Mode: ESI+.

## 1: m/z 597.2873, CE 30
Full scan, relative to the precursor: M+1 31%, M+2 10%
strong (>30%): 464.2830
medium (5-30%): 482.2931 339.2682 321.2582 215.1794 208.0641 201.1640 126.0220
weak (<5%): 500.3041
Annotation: Composition C26H49N2O9S2+; not identified further. Observed at 771 s.

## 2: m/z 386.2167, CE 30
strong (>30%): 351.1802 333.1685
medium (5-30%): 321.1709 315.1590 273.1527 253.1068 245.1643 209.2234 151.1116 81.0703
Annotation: Tentative composition C19H32NO7+. Observed at 770 s.
Annotated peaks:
  351.1802 C19H27O6+ (H2O + NH3 lost)
  321.1709 C18H25O5+ (CH7NO2 lost)
  315.1590 C19H23O4+ (H9NO3 lost)
  253.1068 C13H17O5+
  151.1116 C10H15O+
  81.0703 C6H9+

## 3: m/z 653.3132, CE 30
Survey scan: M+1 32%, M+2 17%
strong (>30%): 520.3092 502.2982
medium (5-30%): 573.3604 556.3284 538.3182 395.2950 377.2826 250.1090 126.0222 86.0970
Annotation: Fragments with one fitting formula: 86.0970 C5H12N+. No confident formula. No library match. Observed at 768 s.

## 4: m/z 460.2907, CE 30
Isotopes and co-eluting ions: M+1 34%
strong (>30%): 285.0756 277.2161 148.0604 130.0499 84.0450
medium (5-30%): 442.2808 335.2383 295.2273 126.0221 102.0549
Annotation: C23H42NO8+; most likely C23H41NO8 as [M+H]+. No structure assigned. Class: Carboxylic acids and derivatives. Observed at 774 s.
Annotated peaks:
  442.2808 C23H40NO7+ (H2O lost)
  295.2273 C18H31O3+
  277.2161 C18H29O2+
  148.0604 C5H10NO4+
  130.0499 C5H8NO3+
  102.0549 C4H8NO2+
  84.0450 C4H6NO+
Structure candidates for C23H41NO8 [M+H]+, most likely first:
  O=C(O)CCCCCCCC(O)CCCCCCCCC(=O)NC(CCC(=O)O)C(=O)O (in silico) 0.13
  CCCCCCCCC1OOC(CCCCCCCC(=O)NC(CCC(=O)O)C(=O)O)O1 (in silico) 0.03
  not listed 0.84

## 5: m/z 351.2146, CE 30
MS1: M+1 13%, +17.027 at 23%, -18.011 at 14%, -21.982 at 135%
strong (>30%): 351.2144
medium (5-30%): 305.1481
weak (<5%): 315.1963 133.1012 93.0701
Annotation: Composition C18H32NaO5+; not identified further. Another ion of the same compound would help confirm this. Observed at 775 s.

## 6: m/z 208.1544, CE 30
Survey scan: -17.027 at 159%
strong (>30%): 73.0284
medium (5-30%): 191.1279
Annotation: Tentatively 2-(2-butoxyethoxy)ethyl formate, CCCCOCCOCCOC=O (C9H18O4, [M+NH4]+). Class: Carboxylic acids and derivatives. Observed at 769 s.
Annotated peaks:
  191.1279 C9H19O4+ (NH3 lost)
  73.0284 C3H5O2+
Structure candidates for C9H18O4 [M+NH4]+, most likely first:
  2-(2-butoxyethoxy)ethyl formate, CCCCOCCOCCOC=O 0.68
  not listed 0.32

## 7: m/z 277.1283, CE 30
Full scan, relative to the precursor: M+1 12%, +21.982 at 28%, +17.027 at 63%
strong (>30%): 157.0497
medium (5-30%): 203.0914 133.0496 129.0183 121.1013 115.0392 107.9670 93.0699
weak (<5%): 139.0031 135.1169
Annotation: [M+H]+ of C12H20O7, probably Triethyl citrate, CCOC(=O)CC(O)(CC(=O)OCC)C(=O)OCC. Class: Carboxylic acids and derivatives. Observed at 776 s.
Annotated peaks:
  203.0914 C9H15O5+ (C3H6O2 lost)
  157.0497 C7H9O4+
  135.1169 C10H15+
  133.0496 C5H9O4+
  129.0183 C5H5O4+
  121.1013 C9H13+
  115.0392 C5H7O3+
  93.0699 C7H9+
Structure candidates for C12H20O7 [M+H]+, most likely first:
  Triethyl citrate, CCOC(=O)CC(O)(CC(=O)OCC)C(=O)OCC 0.89
  not listed 0.11

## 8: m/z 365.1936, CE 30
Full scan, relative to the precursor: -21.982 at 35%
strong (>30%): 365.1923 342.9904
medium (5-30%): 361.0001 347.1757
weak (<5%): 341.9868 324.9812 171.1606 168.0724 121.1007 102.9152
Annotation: Fragments with one fitting formula: 171.1606 C8H19N4+. No confident formula. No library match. Observed at 769 s.

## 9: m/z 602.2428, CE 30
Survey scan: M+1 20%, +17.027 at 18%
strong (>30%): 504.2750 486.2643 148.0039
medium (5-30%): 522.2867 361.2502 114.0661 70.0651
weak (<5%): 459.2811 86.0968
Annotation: Likely taurodeoxycholic acid 3-sulfate, CC(CCC(=O)NCCS(=O)(=O)O)C1CCC2C3CCC4CC(OS(=O)(=O)O)CCC4(C)C3CC(O)C12C or a close isomer (C26H45NO9S2, [M+Na]+). Class: Steroids and steroid derivatives. Observed at 771 s.
Annotated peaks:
  522.2867 C26H45NNaO6S+ (SO3 lost)
  504.2750 C26H43NNaO5S+ (H2O4S lost)
  486.2643 C25H42O7S+•
  86.0968 C5H12N+
  70.0651 C4H8N+

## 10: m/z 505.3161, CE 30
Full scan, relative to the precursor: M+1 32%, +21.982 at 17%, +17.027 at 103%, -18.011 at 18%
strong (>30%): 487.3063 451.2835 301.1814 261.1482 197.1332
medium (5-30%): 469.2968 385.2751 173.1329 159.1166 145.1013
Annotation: Neutral losses: H2O to 487.3063, 3 H2O to 451.2835. Fragments with one fitting formula: 173.1329 C13H17+, 159.1166 C12H15+, 145.1013 C11H13+. No confident formula. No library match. Observed at 768 s.

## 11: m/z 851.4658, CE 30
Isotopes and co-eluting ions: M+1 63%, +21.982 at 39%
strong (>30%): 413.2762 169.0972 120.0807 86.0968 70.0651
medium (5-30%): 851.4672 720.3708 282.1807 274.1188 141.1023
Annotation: C43H63N8O10+; most likely C43H62N8O10 as [M+H]+. No structure assigned. Observed at 773 s.
Annotated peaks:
  851.4672 precursor
  720.3708 C37H50N7O8+
  282.1807 C14H24N3O3+
  274.1188 C14H16N3O3+
  169.0972 C8H13N2O2+
  141.1023 C7H13N2O+
  120.0807 C8H10N+
  86.0968 C5H12N+
  70.0651 C4H8N+
Structure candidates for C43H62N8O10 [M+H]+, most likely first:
  CC(C)CC(NC(=O)C(CC(C)C)NC(=O)C(C)NC(=O)C1CCCN1C(=O)C(Cc1ccccc1)NC(=O)CNC(=O)C(CO)NC(=O)C(N)Cc1ccccc1)C(=O)O (in silico) 0.10
  not listed 0.90

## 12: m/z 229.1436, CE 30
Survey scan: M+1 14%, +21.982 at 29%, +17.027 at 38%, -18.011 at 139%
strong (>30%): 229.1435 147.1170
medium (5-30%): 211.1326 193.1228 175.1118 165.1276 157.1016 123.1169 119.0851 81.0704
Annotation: Likely the lipid FA 12:2;O2 (C12H20O4, [M+H]+). Observed at 777 s.
Annotated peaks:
  229.1435 precursor
  211.1326 C12H19O3+ (H2O lost)
  193.1228 C12H17O2+ (2 H2O lost)
  175.1118 C12H15O+ (3 H2O lost)
  165.1276 C11H17O+ (CH2O2 + H2O lost)
  157.1016 C12H13+ (H8O4 lost)
  147.1170 C11H15+ (CH6O4 lost)
  123.1169 C9H15+
  119.0851 C9H11+
  81.0704 C6H9+

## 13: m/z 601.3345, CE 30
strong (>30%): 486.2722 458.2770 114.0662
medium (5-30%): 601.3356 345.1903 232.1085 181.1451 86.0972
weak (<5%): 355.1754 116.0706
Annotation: Fragments with one fitting formula: 114.0662 C4H8N3O+. Tentative formulas, best first: C30H45N6O7+ 0.18. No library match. Observed at 773 s.

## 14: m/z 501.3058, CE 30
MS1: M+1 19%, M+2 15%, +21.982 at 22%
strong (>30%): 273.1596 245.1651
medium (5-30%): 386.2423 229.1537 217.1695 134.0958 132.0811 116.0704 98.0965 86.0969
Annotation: Fragments with one fitting formula: 132.0811 C9H10N+, 116.0704 C5H10NO2+, 98.0965 C6H12N+, 86.0969 C5H12N+. No confident formula. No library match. Observed at 769 s.

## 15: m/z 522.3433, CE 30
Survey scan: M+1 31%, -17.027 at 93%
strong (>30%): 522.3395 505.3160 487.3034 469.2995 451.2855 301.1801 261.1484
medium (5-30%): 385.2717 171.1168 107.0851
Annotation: Neutral losses: NH3 to 505.3160. Fragments with one fitting formula: 171.1168 C13H15+, 107.0851 C8H11+. No confident formula. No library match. Observed at 769 s.

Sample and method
Mass spectrometer: Thermo Q Exactive Orbitrap
Preparation in this study: Intestinal contents lysed in acetonitrile/methanol/ammonium bicarbonate, proteins precipitated with methanol, dried and reconstituted; RPLC positive mode on Hypersil Gold C18, Q Exactive HF Orbitrap, 30 min gradient.
Study design: Mouse intestinal contents were profiled by untargeted metabolomics to see how enterotoxigenic Bacteroides fragilis and its toxin BFT change the gut metabolome.
Run type: pooled QC
Sample metadata: material: Feces; chromatography: Reversed phase; Thermo Hypersil GOLD aQ (100 x 2.1mm,1.9um)
Study: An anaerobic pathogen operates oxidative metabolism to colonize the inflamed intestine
